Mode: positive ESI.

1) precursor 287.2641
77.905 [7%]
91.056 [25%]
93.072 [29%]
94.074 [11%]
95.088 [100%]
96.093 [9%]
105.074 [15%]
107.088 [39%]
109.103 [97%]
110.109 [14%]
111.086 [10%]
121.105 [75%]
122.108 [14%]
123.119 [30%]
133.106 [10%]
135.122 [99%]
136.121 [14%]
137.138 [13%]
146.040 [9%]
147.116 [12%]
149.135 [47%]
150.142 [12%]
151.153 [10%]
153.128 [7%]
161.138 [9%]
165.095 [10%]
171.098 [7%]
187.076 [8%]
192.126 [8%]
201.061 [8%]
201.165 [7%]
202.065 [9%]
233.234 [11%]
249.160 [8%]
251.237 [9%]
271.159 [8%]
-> No confident formula. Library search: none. Retention time: 9.1 min.

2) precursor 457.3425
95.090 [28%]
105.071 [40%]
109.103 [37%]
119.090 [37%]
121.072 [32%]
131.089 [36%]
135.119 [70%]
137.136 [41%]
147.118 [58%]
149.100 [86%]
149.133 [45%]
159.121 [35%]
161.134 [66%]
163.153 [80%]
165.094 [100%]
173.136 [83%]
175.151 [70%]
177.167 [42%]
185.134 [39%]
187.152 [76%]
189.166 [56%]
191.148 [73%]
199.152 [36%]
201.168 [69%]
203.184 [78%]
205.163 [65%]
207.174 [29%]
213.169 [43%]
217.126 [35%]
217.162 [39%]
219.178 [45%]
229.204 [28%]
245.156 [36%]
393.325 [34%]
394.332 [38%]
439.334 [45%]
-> Neutral losses: CH2O2 + H2O to 393.325. Low-mass fragments fit 149.133 C11H17+. No confident formula. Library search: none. Retention time: 9.0 min.

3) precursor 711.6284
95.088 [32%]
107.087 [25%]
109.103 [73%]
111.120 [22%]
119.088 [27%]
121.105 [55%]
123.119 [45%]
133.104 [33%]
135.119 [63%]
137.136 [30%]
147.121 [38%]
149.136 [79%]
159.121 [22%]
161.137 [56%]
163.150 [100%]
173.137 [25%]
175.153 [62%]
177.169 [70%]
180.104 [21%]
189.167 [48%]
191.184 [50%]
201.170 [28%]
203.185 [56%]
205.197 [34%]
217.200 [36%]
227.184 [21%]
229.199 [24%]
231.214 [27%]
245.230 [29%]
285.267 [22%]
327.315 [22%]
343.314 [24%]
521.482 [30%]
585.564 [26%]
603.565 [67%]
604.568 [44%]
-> Best ion formula, uncertain: C47H83O4+. Much of the strong signal is not assigned to this ion. Retention time: 8.9 min.

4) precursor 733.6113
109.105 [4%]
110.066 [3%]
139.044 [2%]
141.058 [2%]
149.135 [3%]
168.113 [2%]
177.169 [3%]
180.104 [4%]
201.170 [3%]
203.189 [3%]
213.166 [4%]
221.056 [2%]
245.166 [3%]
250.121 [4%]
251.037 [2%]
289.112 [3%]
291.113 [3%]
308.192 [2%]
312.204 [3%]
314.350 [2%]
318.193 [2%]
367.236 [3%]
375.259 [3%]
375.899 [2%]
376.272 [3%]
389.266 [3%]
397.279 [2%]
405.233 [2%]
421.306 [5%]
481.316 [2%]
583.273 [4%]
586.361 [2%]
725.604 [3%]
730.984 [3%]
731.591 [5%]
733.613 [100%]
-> Best ion formula, uncertain: C47H82NaO4+. Another ion of the same compound would help confirm this. Retention time: 9.0 min.

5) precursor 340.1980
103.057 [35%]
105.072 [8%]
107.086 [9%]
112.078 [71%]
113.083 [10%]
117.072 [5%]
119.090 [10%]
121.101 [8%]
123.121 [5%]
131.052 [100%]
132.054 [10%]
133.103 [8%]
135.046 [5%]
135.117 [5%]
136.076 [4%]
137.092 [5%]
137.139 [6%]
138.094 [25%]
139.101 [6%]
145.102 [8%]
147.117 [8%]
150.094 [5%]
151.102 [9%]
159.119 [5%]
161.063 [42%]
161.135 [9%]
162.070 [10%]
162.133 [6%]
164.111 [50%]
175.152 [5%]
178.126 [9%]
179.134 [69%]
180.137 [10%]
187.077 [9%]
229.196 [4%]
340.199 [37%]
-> Low-mass fragments fit 147.117 C11H15+, 145.102 C11H13+, 135.117 C10H15+, 121.101 C9H13+, 107.086 C8H11+. No confident formula. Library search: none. Retention time: 9.3 min.

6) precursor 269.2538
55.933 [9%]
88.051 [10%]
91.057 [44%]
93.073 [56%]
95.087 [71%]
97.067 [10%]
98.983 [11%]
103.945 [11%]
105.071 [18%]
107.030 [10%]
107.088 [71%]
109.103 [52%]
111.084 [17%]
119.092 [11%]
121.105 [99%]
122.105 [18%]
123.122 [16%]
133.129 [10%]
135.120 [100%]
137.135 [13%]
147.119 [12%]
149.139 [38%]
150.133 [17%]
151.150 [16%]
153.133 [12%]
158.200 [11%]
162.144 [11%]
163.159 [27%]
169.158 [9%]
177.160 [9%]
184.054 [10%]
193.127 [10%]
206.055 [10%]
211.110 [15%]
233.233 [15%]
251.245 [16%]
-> Neutral losses: 2 H2O to 233.233. No confident formula. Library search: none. Retention time: 9.1 min.

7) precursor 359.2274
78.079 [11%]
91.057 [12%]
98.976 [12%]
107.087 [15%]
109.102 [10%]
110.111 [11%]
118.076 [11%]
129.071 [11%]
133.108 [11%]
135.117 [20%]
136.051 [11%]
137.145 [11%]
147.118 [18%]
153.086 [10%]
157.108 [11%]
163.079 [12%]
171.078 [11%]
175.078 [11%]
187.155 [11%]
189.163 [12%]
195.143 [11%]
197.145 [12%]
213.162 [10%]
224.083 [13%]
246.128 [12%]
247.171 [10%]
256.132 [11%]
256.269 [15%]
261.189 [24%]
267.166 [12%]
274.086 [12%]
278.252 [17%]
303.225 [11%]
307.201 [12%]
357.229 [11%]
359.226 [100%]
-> Best ion formula, uncertain: C16H31N4O5+. This spectrum alone may not be enough to confirm it. Retention time: 9.1 min.

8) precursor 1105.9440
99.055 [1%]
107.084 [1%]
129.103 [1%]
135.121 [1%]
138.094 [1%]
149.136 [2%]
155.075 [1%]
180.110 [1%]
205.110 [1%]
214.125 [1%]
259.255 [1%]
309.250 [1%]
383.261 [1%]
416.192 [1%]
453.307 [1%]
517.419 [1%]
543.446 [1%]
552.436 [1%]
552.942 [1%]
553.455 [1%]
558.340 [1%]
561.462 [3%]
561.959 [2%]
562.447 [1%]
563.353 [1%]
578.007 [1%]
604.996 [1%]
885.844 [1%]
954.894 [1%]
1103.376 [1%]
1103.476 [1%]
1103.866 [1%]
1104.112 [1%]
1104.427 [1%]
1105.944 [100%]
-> Low-mass fragments fit 129.103 C6H13N2O+, 99.055 C4H7N2O+. No confident formula. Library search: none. Retention time: 9.2 min.

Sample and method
Listed for the study as a whole: Homo sapiens, Rattus norvegicus
Mass spectrometer: maXis
Preparation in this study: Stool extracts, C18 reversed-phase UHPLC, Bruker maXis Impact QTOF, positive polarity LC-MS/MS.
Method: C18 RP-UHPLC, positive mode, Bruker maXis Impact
Material: stool
Dataset: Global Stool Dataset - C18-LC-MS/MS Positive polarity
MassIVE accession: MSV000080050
